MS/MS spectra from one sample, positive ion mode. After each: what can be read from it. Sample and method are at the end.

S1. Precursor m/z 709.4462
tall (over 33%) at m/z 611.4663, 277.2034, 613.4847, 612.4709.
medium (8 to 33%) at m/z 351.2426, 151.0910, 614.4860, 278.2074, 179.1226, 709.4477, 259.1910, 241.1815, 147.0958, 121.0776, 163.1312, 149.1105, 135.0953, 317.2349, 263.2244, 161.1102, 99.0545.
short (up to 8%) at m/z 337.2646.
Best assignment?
Precursor loses H3PO4 to 611.4663. Small ions: 99.0545 C4H7N2O+. tR 367 s.

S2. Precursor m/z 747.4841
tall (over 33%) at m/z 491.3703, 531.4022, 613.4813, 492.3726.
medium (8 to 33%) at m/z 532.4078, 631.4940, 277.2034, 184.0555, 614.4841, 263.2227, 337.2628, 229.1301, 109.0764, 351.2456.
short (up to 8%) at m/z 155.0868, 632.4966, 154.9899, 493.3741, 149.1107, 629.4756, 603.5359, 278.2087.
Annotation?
Small ions: 109.0764 C6H9N2+. tR 347 s.

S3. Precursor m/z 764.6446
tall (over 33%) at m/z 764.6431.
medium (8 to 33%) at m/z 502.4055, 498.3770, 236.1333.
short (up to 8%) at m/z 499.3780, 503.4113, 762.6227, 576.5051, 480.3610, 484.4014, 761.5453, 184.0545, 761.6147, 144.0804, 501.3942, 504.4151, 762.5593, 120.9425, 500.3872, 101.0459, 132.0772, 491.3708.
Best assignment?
Small ions: 144.0804 C10H10N+. tR 457 s.

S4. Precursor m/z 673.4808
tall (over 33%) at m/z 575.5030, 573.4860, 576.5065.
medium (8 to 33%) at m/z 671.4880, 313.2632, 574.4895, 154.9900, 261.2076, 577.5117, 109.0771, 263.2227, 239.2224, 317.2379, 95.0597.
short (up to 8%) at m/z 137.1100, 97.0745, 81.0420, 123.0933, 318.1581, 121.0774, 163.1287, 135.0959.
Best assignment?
Likely formula C37H69O8P ([M+H]+, ion C37H70O8P+). Class: Glycerophospholipids. Estimated probability 0.81. tR 447 s.
Peak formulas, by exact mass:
  154.9900 = C6H4O3P+
  263.2227 = C14H31O4+
  573.4860 = C37H65O4+
  575.5030 = C37H67O4+

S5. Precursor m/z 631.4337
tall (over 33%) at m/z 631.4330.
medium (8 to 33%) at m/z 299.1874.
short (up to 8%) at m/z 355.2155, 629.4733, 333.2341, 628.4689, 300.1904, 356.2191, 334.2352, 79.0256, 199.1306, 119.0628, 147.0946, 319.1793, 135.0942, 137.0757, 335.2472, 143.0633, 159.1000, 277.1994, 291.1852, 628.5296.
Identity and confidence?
No confident match or formula. tR 428 s.

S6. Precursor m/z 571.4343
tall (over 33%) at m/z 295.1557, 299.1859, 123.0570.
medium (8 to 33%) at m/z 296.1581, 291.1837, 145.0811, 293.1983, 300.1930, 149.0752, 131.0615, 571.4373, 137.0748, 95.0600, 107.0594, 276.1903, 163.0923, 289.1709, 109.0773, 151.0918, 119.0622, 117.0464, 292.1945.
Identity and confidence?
Small ions: 95.0600 C5H7N2+. tR 403 s.

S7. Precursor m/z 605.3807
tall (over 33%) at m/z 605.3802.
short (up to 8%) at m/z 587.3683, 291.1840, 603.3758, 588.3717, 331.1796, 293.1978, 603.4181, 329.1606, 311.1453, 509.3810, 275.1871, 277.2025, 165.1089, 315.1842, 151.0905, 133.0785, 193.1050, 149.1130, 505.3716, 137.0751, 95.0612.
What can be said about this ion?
Precursor loses H2O to 587.3683. Small ions: 95.0612 C5H7N2+. tR 352 s.

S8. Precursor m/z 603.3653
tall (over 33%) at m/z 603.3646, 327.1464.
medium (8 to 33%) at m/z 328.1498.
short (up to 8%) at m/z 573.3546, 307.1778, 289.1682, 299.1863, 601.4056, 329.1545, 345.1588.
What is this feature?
Ranked ion formulas (unconfirmed): C33H51N2O8+ (89% of fragment height). tR 369 s.

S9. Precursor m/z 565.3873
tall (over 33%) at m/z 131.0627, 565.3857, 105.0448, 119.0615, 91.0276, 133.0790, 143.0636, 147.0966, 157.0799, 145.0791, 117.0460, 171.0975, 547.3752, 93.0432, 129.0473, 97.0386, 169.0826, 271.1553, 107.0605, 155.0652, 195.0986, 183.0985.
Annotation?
Precursor loses H2O to 547.3752. Small ions: 107.0605 C6H7N2+, 105.0448 C6H5N2+. tR 386 s.

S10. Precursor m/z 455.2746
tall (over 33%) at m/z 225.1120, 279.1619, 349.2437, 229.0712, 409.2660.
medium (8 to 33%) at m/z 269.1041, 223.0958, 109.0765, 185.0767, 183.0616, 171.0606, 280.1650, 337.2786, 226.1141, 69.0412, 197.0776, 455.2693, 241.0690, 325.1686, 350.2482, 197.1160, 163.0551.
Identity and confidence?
Small ions: 163.0551 C13H7+, 109.0765 C6H9N2+. tR 345 s.

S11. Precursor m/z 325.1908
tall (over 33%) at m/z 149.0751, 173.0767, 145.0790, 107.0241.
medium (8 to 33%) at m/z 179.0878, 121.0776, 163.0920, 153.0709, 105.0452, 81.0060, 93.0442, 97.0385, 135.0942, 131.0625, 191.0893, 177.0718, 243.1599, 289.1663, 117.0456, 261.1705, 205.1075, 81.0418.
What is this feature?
Small ions: 105.0452 C6H5N2+, 93.0442 C5H5N2+. tR 354 s.

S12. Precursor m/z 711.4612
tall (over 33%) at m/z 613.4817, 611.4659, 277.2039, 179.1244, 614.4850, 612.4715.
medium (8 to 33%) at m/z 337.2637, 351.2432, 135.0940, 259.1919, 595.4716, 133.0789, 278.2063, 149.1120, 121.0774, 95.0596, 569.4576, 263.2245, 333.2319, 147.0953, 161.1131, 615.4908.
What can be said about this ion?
Tentative composition C39H68O9P+. This ion alone may not settle the call. Estimated probability 0.68. tR 359 s.
Peak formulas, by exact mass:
  569.4576 = C37H61O4+
  611.4659 = C39H63O5+
  613.4817 = C39H65O5+

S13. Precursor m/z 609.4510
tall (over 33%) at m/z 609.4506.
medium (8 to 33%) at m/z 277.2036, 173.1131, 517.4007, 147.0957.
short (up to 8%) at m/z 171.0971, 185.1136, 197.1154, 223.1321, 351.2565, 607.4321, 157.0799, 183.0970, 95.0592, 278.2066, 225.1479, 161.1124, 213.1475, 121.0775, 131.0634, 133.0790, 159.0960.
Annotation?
No annotation. tR 428 s.

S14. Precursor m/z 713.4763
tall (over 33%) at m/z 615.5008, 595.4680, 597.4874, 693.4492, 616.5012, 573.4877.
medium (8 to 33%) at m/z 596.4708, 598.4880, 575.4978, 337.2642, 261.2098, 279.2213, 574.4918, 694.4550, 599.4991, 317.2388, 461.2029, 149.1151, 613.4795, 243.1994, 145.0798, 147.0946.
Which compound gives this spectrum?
Tentative composition C37H71NaO9P+. This ion alone may not settle the call. tR 445 s.

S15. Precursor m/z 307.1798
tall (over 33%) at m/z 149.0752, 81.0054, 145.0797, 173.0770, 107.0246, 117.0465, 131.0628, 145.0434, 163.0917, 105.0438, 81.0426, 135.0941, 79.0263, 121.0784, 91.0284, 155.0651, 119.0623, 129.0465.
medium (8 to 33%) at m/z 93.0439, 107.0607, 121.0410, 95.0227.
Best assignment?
Small ions: 107.0607 C6H7N2+, 93.0439 C5H5N2+, 91.0284 C5H3N2+. tR 368 s.

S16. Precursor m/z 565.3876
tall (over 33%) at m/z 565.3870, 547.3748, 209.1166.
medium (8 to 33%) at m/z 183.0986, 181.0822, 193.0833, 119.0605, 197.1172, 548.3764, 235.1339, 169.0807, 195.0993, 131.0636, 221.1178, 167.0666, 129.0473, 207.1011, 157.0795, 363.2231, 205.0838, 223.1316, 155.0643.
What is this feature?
Precursor loses H2O to 547.3748. Small ions: 119.0605 C7H7N2+. tR 351 s.

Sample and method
Sample origin: Cantharellus californicus
Instrument: impact HD
Study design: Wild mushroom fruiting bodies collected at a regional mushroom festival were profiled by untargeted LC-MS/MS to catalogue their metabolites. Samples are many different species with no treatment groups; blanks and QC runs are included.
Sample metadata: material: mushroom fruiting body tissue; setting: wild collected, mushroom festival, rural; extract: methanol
Title: Mount Pisgah Mushrooms 2019 Samples
